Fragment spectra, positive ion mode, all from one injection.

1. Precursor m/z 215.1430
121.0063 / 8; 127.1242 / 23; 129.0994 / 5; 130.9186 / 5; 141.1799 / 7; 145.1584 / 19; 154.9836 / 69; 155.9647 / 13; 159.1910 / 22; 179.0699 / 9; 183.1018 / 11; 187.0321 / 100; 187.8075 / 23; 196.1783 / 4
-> Composition C15H19O+; not identified further. A better scan would help confirm this. Much of the strong signal is not assigned to this ion. tR 623 s.

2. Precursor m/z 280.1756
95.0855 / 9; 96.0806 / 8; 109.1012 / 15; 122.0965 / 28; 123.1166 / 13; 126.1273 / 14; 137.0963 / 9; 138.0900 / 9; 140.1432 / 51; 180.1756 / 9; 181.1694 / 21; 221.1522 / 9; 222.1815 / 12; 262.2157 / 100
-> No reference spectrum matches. No formula scored well. By mass alone: 140.1432 C9H18N+, 126.1273 C8H16N+. tR 627 s.

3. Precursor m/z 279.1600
95.0854 / 62 <C7H11+ loss of C9H12O4>; 109.1011 / 86 <C8H13+ loss of C8H10O4>; 121.1010 / 63 <C9H13+ loss of C7H10O4>; 123.0803 / 42 <C8H11O+ loss of C8H12O3>; 123.1167 / 71 <C9H15+ loss of C7H8O4>; 135.1167 / 40 <C10H15+ loss of C6H8O4>; 137.0956 / 54 <C9H13O+ loss of C7H10O3>; 149.0231 / 100 <C8H5O3+ loss of C8H18O>; 149.0593 / 83 <C9H9O2+ loss of C7H14O2>; 149.1324 / 38 <C11H17+ loss of C5H6O4>; 151.1114 / 42 <C10H15O+ loss of C6H8O3>; 151.1478 / 49 <C11H19+ loss of C5H4O4>; 261.1846 / 76; 261.2211 / 74
-> Ion formula probably C16H23O4+. Estimated probability 0.86. tR 628 s.

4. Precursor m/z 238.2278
100.1124 / 4; 116.9678 / 31; 117.9714 / 16; 124.1118 / 6 <C8H14N+ loss of C6H14N2>; 126.0773 / 5; 126.1276 / 100 <C8H16N+ loss of C6H12N2>; 134.9780 / 3; 139.1228 / 71 <C8H15N2+ loss of C6H13N>; 166.1589 / 18 <C11H20N+ loss of C3H8N2>; 181.1699 / 12 <C11H21N2+ loss of C3H7N>; 195.0359 / 18; 195.1859 / 6 <C12H23N2+ loss of C2H5N>; 196.0392 / 39; 221.2008 / 6 <C14H25N2+ loss of NH3>
-> Ion formula probably C14H28N3+. Estimated probability 0.51. tR 630 s.

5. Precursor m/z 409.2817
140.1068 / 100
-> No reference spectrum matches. Tentative formulas, best first: C26H37N2O2+, score 0.11. tR 632 s.

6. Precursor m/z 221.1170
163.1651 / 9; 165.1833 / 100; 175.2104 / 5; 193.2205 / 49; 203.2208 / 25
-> Composition C13H17O3+; not identified further. A better scan would help confirm this. Much of the strong signal is not assigned to this ion. tR 648 s.

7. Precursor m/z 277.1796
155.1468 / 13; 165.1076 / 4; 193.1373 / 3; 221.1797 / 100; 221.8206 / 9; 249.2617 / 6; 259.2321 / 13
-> Ion formula probably C17H25O3+. Another ion of the same compound would help confirm this. Much of the strong signal is not assigned to this ion. tR 652 s.

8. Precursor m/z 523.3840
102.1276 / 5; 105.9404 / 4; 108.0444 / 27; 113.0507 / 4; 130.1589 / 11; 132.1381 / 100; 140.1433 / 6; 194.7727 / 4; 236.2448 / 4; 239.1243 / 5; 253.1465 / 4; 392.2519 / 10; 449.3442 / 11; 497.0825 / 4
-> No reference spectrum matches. No formula scored well. By mass alone: 140.1433 C9H18N+, 132.1381 C7H18NO+, 130.1589 C8H20N+. tR 657 s.

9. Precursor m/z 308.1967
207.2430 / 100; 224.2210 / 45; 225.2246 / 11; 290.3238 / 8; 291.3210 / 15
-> Composition C16H26N3O3+; not identified further. A better scan would help confirm this. Much of the strong signal is not assigned to this ion. tR 661 s.

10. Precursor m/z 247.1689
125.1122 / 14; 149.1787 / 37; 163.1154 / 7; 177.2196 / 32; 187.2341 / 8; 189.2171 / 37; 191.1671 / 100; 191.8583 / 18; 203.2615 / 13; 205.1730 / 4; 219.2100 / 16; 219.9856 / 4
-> Composition C16H23O2+; not identified further. A better scan would help confirm this. Much of the strong signal is not assigned to this ion. tR 662 s.

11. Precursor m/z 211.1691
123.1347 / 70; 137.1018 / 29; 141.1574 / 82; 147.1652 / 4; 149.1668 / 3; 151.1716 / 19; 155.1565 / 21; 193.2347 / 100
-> Composition C13H23O2+; not identified further. A better scan would help confirm this. Much of the strong signal is not assigned to this ion. tR 664 s.

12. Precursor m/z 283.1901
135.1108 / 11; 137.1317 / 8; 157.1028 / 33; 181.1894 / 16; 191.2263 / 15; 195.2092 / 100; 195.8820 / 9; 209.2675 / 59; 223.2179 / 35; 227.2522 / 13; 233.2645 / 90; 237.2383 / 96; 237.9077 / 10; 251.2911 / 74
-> Ion formula probably C16H27O4+. A better scan would help confirm this. Much of the strong signal is not assigned to this ion. tR 665 s.

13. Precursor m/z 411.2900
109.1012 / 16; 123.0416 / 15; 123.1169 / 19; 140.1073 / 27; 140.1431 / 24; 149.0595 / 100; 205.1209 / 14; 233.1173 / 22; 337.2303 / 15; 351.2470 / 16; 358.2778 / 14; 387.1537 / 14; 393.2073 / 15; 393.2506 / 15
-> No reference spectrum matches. No formula scored well. By mass alone: 140.1431 C9H18N+, 140.1073 C8H14NO+, 123.1169 C9H15+, 109.1012 C8H13+. tR 666 s.

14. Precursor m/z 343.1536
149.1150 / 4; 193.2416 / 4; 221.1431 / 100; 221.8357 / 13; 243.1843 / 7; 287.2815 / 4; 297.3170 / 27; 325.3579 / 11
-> Composition C20H23O5+; not identified further. A better scan would help confirm this. Much of the strong signal is not assigned to this ion. tR 671 s.

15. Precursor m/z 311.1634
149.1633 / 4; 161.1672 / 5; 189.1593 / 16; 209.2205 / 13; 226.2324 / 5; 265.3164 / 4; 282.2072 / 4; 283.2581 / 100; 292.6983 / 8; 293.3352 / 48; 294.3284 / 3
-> Composition C20H23O3+; not identified further. A better scan would help confirm this. Much of the strong signal is not assigned to this ion. tR 680 s.

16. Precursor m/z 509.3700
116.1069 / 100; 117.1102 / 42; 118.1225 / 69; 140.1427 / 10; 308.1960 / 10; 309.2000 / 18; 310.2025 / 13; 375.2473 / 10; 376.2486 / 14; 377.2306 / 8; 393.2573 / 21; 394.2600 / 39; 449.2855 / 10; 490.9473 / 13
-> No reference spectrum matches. No formula scored well. By mass alone: 140.1427 C9H18N+, 118.1225 C6H16NO+. tR 681 s.

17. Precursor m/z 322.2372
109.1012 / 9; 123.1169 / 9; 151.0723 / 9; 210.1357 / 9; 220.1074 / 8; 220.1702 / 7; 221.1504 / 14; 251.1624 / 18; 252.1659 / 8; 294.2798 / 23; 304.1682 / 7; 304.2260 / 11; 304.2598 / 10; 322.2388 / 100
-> Ion formula probably C19H32NO3+. A better scan would help confirm this. tR 683 s.

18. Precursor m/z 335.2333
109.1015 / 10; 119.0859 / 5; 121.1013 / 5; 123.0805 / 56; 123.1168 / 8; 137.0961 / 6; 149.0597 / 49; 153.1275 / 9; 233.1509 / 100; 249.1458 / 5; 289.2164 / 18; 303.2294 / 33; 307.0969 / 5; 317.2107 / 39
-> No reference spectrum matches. No formula scored well. By mass alone: 123.1168 C9H15+, 121.1013 C9H13+, 109.1015 C8H13+. tR 684 s.

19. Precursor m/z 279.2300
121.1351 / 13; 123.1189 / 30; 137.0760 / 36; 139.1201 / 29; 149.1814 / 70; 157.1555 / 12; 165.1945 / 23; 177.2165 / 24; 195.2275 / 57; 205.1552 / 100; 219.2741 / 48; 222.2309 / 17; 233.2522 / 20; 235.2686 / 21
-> Composition C18H31O2+; not identified further. A better scan would help confirm this. Much of the strong signal is not assigned to this ion. tR 689 s.

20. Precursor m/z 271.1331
121.0283 / 19 <C7H5O2+ loss of C10H14O>; 149.0595 / 100 <C9H9O2+ from *C(=O)c1ccc(OCC)cc1>; 243.1014 / 6 <C15H15O3+ loss of C2H4>; 271.1326 / 76 <C17H19O3+ precursor>
-> Likely bis(4-ethoxyphenyl)methanone, CCOc1ccc(C(=O)c2ccc(OCC)cc2)cc1 (C17H18O3, [M+H]+). Class: Benzene and substituted derivatives. Estimated probability 0.75. tR 690 s.
Ranked candidates for C17H18O3 [M+H]+: bis(4-ethoxyphenyl)methanone, CCOc1ccc(C(=O)c2ccc(OCC)cc2)cc1 (0.75); bis(3-ethyl-4-hydroxyphenyl)methanone, CCc1cc(C(=O)c2ccc(O)c(CC)c2)ccc1O (0.03); other (0.22)

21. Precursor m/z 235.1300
107.0492 / 11 <C7H7O+ loss of C7H12O2>; 113.0598 / 28 <C6H9O2+ loss of C8H10O>; 135.0804 / 100 <C9H11O+ loss of C5H8O2>; 149.0596 / 11 <C9H9O2+ loss of C5H10O>; 161.0961 / 4 <C11H13O+ loss of C3H6O2>; 161.1326 / 5 <C12H17+ loss of C2H2O3>; 165.0910 / 67 <C10H13O2+ loss of C4H6O>; 167.0706 / 5 <C9H11O3+ loss of C5H8>; 175.1117 / 35 <C12H15O+ loss of C2H4O2>; 191.1068 / 22 <C12H15O2+ loss of C2H4O>; 217.1222 / 7 <C14H17O2+ loss of H2O>; 217.1586 / 4; 217.1949 / 8; 235.1333 / 75 <C14H19O3+ precursor>
-> Likely formula C14H18O3 ([M+H]+, ion C14H19O3+). Estimated probability 0.84. tR 699 s.

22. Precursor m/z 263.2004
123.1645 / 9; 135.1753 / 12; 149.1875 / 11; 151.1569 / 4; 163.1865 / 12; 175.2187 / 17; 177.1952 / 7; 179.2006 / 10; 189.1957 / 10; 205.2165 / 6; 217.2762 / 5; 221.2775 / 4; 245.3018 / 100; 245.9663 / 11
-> Ion formula probably C17H27O2+. A better scan would help confirm this. Much of the strong signal is not assigned to this ion. tR 702 s.

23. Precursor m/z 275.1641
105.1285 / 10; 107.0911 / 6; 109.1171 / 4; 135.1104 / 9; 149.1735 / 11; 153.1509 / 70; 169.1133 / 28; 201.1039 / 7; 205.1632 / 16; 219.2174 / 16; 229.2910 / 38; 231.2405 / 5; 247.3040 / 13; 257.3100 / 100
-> Composition C17H23O3+; not identified further. A better scan would help confirm this. Much of the strong signal is not assigned to this ion. tR 703 s.

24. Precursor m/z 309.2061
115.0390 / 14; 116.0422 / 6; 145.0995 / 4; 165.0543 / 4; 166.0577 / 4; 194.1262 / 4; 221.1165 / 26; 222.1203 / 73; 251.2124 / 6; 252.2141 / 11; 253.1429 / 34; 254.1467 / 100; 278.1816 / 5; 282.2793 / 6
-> Composition C18H29O4+; not identified further. A better scan would help confirm this. Much of the strong signal is not assigned to this ion. tR 704 s.

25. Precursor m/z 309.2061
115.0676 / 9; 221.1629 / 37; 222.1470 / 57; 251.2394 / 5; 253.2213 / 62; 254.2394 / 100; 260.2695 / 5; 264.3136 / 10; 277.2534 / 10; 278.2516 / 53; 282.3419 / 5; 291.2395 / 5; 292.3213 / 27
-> Composition C18H29O4+; not identified further. A better scan would help confirm this. Much of the strong signal is not assigned to this ion. tR 705 s.

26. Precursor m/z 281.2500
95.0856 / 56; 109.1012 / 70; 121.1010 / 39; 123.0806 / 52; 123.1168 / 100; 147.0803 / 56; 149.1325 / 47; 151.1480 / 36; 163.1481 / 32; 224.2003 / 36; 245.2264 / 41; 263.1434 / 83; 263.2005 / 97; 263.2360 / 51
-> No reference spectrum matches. No formula scored well. tR 706 s.

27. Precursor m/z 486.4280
140.1433 / 31 <C9H18N+>; 347.2914 / 8 <C19H35N6+ loss of C9H17N>; 373.3074 / 4 <C21H37N6+ loss of C7H15N>; 374.3025 / 11 <C20H36N7+ loss of C8H16>; 486.4275 / 100 <C28H52N7+ precursor>
-> Ion formula probably C28H52N7+. Estimated probability 0.50. tR 708 s.
Ranked candidates for C28H51N7 [M+H]+: CCCCCCCCN(c1nc(N2CCCC2)nc(N2CCCC2)n1)C1CC(C)(C)NC(C)(C)C1 (0.18); other (0.82)

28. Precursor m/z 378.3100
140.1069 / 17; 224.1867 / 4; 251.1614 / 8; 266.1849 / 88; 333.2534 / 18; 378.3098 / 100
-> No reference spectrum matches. Tentative formulas, best first: C22H40N3O2+, score 0.49. Precursor loses C2H7N to 333.2534. tR 710 s.

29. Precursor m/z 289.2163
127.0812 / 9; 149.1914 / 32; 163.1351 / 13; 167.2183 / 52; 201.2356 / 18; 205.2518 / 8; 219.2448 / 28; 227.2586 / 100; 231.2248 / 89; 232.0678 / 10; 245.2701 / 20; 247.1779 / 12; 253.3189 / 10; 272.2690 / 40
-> Composition C19H29O2+; not identified further. A better scan would help confirm this. Much of the strong signal is not assigned to this ion. tR 712 s.

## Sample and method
Sample origin: Homo sapiens
Mass spectrometer: LTQ Orbitrap Velos
Treatment: icMERS-CoV infection
Material: primary human airway epithelial cells
Method: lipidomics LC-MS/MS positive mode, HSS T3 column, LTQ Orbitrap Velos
Time: 0 h
Data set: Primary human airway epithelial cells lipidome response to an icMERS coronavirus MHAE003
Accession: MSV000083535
